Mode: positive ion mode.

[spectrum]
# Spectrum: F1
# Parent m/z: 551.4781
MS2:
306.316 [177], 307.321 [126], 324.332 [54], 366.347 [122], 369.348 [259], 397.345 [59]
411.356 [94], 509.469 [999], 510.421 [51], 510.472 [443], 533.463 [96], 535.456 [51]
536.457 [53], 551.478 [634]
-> Losses from the precursor: C2H2O to 509.469. Formula candidates: C33H63N2O4+ 0.47. Observed at 8.5 min.

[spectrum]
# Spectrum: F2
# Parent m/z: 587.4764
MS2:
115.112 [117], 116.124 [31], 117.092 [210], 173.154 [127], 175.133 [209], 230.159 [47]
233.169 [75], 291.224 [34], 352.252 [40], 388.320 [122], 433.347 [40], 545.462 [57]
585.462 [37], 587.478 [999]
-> Fragments with one fitting formula: 173.154 C10H21O2+, 115.112 C7H15O+. Observed at 8.7 min.

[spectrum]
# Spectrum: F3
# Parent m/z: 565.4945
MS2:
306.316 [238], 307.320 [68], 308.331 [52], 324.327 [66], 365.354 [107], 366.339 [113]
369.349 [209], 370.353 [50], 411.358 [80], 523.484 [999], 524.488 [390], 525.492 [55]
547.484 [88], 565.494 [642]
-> Losses from the precursor: C2H2O to 523.484. Formula candidates: C34H65N2O4+ 0.84. Top candidate: [M+H]+ of C34H64N2O4. Assuming C34H65N2O4+: fragment formulas: 547.484 C34H63N2O3+, 523.484 C32H63N2O3+, 411.358 C24H47N2O3+, 369.349 C22H45N2O2+, 365.354 C23H45N2O+, 324.327 C21H42NO+, 308.331 C21H42N+, 306.316 C21H40N+. Observed at 8.7 min.

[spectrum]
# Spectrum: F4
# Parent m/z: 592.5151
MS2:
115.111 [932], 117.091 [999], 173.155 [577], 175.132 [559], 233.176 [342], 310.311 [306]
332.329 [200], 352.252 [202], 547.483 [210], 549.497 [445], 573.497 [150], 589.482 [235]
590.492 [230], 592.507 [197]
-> Unknown. Observed at 8.8 min.

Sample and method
Species: Homo sapiens
Acquired on: maXis
Study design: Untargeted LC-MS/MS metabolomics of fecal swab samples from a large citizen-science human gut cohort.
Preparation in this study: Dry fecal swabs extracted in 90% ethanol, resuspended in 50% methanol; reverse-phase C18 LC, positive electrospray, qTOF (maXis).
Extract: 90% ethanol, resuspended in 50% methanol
Clinical group: unhealthy (not otherwise specified)
Material: feces
Data set: AmericanGut3K dataset
